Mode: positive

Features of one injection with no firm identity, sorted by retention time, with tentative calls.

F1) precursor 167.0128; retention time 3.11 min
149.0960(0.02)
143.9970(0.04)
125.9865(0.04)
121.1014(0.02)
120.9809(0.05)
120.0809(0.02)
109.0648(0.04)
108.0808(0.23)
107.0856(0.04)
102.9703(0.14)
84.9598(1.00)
Likely inorganic or metal-containing ion.

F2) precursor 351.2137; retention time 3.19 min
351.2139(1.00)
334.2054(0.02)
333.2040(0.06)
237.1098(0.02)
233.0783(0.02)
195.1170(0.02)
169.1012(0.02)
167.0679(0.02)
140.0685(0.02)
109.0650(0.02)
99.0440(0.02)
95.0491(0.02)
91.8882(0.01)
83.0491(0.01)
Likely formula C18H32O5 ([M+Na]+, ion C18H32NaO5+). A better scan would help confirm this.
Annotated peaks: 83.0491 = C5H7O+; 95.0491 = C6H7O+; 99.0440 = C5H7O2+; 109.0650 = C7H9O+; 167.0679 = C7H12NaO3+; 169.1012 = C13H13+; 195.1170 = C15H15+; 237.1098 = C11H18NaO4+; 333.2040 = C18H30NaO4+ (H2O lost); 351.2139 = precursor

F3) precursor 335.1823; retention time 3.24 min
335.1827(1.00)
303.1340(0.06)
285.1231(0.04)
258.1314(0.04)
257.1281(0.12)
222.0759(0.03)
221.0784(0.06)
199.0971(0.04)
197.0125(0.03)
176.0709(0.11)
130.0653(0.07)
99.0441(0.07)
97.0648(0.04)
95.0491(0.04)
Best ion formula, uncertain: C17H28NaO5+. Another ion of the same compound would help confirm this.
